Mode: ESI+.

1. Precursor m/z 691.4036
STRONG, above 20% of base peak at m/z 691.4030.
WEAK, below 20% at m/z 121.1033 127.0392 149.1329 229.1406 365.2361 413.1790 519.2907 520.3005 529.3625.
Tentative composition C36H60NaO11+. A better scan would help confirm this. RT 514 s.

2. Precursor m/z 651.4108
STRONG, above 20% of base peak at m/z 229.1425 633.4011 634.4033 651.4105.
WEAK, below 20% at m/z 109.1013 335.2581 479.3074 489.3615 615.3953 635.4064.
C36H59O10+; most likely C36H58O10 as [M+H]+. No structure assigned. Estimated probability 0.73. RT 514 s.
Ranked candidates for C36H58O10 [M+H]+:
- Faeriefungin A, CC(C)C1OC(=O)C=CC=CC=CC=CC=CCC(O)C(C)C(O)CC(O)CC(O)CC(O)CC(O)CC(O)CC(O)C=CC1C (21%)
- Reedsmycin D, CCC(C)C1OC(=O)C=CC=CC=CC=CC=CCC(O)CC(O)CC(O)CC(O)CC(O)CC(O)CC(O)CC(O)C=CC1C (15%)
- something else (64%)
Peak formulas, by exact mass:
- 109.1013 C8H13+
- 335.2581 C21H35O3+
- 633.4011 C36H57O9+ (loss of H2O)
- 651.4105 precursor

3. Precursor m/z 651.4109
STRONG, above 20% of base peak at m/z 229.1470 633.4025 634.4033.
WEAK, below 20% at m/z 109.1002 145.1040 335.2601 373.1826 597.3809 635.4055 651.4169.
C36H59O10+; most likely C36H58O10 as [M+H]+. No structure assigned. RT 515 s.

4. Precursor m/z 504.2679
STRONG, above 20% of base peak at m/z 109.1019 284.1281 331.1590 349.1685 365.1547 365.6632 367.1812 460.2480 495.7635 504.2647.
Low-mass fragments fit 109.1019 C8H13+. RT 517 s.

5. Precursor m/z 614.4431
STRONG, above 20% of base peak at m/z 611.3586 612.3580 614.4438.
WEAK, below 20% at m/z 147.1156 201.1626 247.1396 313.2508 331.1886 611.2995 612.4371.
Tentative composition C37H60NO6+. A better scan would help confirm this. RT 518 s.

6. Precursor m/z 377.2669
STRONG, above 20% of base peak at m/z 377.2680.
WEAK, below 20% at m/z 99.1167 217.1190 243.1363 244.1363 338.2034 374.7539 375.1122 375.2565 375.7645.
Ion formula C21H38NaO4+; adduct and structure open. Another ion of the same compound would help confirm this. RT 519 s.

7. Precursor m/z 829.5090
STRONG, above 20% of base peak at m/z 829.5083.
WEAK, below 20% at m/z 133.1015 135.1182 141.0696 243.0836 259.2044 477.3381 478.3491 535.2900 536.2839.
Tentative composition C45H74NaO12+. Estimated probability 0.57. RT 519 s.
Peak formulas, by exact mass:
- 133.1015 C10H13+
- 141.0696 C11H9+
- 243.0836 C9H16NaO6+
- 259.2044 C16H28NaO+
- 477.3381 C32H45O3+
- 536.2839 C25H44O12+•
- 829.5083 precursor

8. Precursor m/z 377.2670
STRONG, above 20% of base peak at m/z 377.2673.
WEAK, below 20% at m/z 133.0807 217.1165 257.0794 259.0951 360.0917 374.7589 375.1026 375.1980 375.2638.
Ion formula C21H38NaO4+; adduct and structure open. Another ion of the same compound would help confirm this. RT 520 s.

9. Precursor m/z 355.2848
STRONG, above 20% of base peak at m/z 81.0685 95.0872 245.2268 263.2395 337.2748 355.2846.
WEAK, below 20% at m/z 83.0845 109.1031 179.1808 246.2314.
Ion formula C21H39O4+; adduct and structure open. RT 520 s.

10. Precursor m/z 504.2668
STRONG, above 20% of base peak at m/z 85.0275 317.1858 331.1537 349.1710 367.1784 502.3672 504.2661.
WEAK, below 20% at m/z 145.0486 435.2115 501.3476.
Not annotated. RT 521 s.

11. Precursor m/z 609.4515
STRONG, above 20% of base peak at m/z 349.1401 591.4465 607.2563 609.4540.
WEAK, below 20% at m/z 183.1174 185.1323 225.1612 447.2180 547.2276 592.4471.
Tentative composition C39H61O5+. RT 522 s.

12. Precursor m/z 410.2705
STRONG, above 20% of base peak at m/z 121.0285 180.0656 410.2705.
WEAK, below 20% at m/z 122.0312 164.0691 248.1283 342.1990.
Tentative composition C26H36NO3+. Estimated probability 0.81. RT 523 s.
Peak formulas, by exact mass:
- 121.0285 C7H5O2+
- 180.0656 C9H10NO3+
- 248.1283 C14H18NO3+
- 410.2705 precursor

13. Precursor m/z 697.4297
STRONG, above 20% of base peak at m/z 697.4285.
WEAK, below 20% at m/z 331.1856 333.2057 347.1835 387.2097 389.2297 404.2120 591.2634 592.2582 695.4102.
Tentative composition C39H62NaO9+. A better scan would help confirm this. Estimated probability 0.76. RT 529 s.
Peak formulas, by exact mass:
- 333.2057 C20H29O4+
- 347.1835 C18H28NaO5+
- 389.2297 C21H34NaO5+
- 697.4285 precursor

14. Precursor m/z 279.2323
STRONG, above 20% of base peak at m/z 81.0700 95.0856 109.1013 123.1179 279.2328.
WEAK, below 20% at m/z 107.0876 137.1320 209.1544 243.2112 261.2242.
Probably FA 18:3, C18H30O2, as [M+H]+. Estimated probability 0.81. RT 530 s.
Peak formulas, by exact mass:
- 81.0700 C6H9+
- 95.0856 C7H11+
- 109.1013 C8H13+
- 123.1179 C9H15+
- 137.1320 C10H17+
- 209.1544 C13H21O2+ (loss of C5H10)
- 243.2112 C18H27+ (loss of 2 H2O)
- 279.2328 precursor

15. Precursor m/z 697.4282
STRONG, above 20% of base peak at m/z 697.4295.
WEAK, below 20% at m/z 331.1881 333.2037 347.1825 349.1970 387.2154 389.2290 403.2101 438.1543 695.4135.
Tentative composition C39H62NaO9+. A better scan would help confirm this. RT 530 s.

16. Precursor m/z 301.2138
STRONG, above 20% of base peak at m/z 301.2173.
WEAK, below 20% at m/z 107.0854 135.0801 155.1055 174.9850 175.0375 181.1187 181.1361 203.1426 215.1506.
Low-mass fragments fit 107.0854 C8H11+. RT 532 s.

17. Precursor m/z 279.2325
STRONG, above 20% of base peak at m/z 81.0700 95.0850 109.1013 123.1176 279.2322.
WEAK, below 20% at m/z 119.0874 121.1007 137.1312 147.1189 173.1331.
C18H31O2+; most likely C18H30O2 as [M+H]+. No structure assigned. A better scan would help confirm this. Estimated probability 0.72. RT 532 s.
Peak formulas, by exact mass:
- 81.0700 C6H9+
- 95.0850 C7H11+
- 109.1013 C8H13+
- 121.1007 C9H13+
- 123.1176 C9H15+
- 279.2322 precursor

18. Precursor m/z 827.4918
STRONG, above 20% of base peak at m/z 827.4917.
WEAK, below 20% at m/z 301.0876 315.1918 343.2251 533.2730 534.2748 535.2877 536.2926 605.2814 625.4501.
Tentative composition C45H72NaO12+. Estimated probability 0.83. RT 533 s.
Peak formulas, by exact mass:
- 343.2251 C20H32NaO3+
- 535.2877 C27H44NaO9+
- 625.4501 C32H65O11+
- 827.4917 precursor

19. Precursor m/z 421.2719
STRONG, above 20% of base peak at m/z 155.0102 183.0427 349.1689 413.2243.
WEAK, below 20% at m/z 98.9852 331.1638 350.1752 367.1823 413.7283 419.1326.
Tentative composition C21H42O6P+. A better scan would help confirm this. Estimated probability 0.71. RT 535 s.
Peak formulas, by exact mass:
- 98.9852 H4O4P+
- 155.0102 C3H8O5P+
- 183.0427 C5H12O5P+

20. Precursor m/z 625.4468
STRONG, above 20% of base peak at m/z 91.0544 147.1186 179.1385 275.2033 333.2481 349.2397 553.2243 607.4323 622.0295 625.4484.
Tentative composition C39H61O6+. A better scan would help confirm this. Some main peaks are unassigned, so the spectrum may be mixed. RT 535 s.

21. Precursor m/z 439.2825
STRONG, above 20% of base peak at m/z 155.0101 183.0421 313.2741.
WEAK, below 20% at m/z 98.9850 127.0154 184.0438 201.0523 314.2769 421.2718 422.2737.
Tentatively CCCCCCCCCCCCCCCC(=O)OCC(O)COP(=O)(O)OCC or a related isomer (C21H43O7P, [M+H]+). Class: Glycerophospholipids. Estimated probability 0.67. RT 535 s.
Ranked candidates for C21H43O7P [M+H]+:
- CCCCCCCCCCCCCCCC(=O)OCC(O)COP(=O)(O)OCC (67%)
- CCCCCCCCCCCCCCCC(=O)OCC(O)COP(=O)(OC)OC (7%)
- something else (26%)
Peak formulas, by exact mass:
- 98.9850 H4O4P+
- 127.0154 C2H8O4P+
- 155.0101 C3H8O5P+
- 183.0421 C5H12O5P+
- 201.0523 C5H14O6P+
- 313.2741 C19H37O3+
- 421.2718 C21H42O6P+ (loss of H2O)

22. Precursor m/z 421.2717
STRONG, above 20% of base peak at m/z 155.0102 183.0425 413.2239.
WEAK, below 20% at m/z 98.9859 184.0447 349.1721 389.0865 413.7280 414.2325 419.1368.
Tentative composition C21H42O6P+. A better scan would help confirm this. Estimated probability 0.69. RT 536 s.
Ranked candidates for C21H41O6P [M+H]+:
- CPA(18:0/0:0), CCCCCCCCCCCCCCCCCC(=O)OCC1COP(=O)(O)O1 (13%)
- CCCCCCCCCCCCCCCC(=O)OC=CCOP(=O)(O)OCC (8%)
- CCCCCCCC=CCCCCCCCCC1OCC(COP(=O)(O)O)O1 (6%)
- something else (73%)
Peak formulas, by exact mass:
- 155.0102 C3H8O5P+
- 183.0425 C5H12O5P+

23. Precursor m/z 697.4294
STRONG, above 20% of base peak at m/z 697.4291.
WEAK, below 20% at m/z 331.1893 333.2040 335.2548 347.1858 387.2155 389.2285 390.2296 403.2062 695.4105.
Tentative composition C39H62NaO9+. Estimated probability 0.75. RT 536 s.
Peak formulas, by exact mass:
- 333.2040 C18H30NaO4+
- 335.2548 C19H36NaO3+
- 347.1858 C20H27O5+
- 389.2285 C21H34NaO5+
- 697.4291 precursor

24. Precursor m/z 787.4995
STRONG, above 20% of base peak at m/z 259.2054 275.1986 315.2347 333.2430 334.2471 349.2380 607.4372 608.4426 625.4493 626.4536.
Neutral losses: C6H12O6 to 607.4372. RT 536 s.

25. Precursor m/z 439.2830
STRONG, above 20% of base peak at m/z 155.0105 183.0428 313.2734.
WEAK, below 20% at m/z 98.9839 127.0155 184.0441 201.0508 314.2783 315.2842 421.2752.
Tentatively CCCCCCCCCCCCCCCC(=O)OCC(O)COP(=O)(O)OCC or a related isomer (C21H43O7P, [M+H]+). A better scan would help confirm this. Estimated probability 0.55. RT 537 s.
Ranked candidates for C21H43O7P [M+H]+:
- CCCCCCCCCCCCCCCC(=O)OCC(O)COP(=O)(O)OCC (55%)
- CCCCCCCCCCCCCCCC(=O)OCC(O)COP(=O)(OC)OC (8%)
- something else (37%)
Peak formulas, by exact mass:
- 98.9839 H4O4P+
- 127.0155 C2H8O4P+
- 155.0105 C3H8O5P+
- 183.0428 C5H12O5P+
- 313.2734 C19H37O3+

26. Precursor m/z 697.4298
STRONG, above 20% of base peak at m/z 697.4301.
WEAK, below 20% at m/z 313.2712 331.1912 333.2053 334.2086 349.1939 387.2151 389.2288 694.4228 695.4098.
Tentative composition C39H62NaO9+. Estimated probability 0.77. RT 538 s.
Peak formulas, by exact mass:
- 331.1912 C20H27O4+
- 387.2151 C21H32NaO5+
- 389.2288 C21H34NaO5+
- 697.4301 precursor

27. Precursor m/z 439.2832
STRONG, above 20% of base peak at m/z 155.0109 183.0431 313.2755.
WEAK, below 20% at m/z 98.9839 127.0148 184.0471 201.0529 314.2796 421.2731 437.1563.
Ion formula C21H44O7P+; adduct and structure open. A better scan would help confirm this. RT 538 s.

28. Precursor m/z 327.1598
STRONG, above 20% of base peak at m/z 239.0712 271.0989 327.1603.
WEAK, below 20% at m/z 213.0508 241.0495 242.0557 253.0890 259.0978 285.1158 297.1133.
Ion formula C20H23O4+; adduct and structure open. A better scan would help confirm this. RT 539 s.

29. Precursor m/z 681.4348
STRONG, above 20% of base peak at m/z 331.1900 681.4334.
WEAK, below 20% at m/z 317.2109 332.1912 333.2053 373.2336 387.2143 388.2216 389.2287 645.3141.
Tentative composition C39H62NaO8+. Estimated probability 0.81. RT 539 s.
Peak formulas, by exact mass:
- 317.2109 C20H29O3+
- 331.1900 C20H27O4+
- 373.2336 C21H34NaO4+
- 387.2143 C21H32NaO5+
- 388.2216 C21H33NaO5+•
- 389.2287 C21H34NaO5+
- 681.4334 precursor

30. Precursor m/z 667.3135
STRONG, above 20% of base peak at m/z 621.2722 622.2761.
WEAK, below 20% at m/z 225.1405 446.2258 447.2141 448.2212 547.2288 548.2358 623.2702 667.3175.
Tentative composition C38H43N4O7+. Estimated probability 0.51. RT 539 s.
Peak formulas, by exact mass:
- 447.2141 C23H31N2O7+
- 548.2358 C37H30N3O2+
- 621.2722 C36H37N4O6+ (loss of C2H6O)
- 667.3175 precursor

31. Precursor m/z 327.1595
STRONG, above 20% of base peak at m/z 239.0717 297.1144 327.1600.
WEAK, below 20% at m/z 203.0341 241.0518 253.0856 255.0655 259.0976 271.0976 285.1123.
Ion formula C20H23O4+; adduct and structure open. A better scan would help confirm this. RT 540 s.

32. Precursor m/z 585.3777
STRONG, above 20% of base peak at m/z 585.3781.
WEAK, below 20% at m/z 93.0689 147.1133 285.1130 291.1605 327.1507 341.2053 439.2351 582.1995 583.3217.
Tentative composition C33H54NaO7+. A better scan would help confirm this. RT 540 s.

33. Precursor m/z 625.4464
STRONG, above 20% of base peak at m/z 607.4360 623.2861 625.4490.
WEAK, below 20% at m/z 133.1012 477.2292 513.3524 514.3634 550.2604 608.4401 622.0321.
Tentative composition C39H61O6+. A better scan would help confirm this. RT 543 s.

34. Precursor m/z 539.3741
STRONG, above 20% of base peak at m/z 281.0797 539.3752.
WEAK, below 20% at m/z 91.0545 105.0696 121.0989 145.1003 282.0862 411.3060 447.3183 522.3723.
Tentative composition C34H51O5+. RT 543 s.

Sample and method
Source: Citrus sinensis
Acquired on: maXis 4G
Preparation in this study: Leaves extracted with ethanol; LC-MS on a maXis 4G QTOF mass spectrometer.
Sample: extract: ethanol; material: leaf; method: maXis 4G LC-MS
Study: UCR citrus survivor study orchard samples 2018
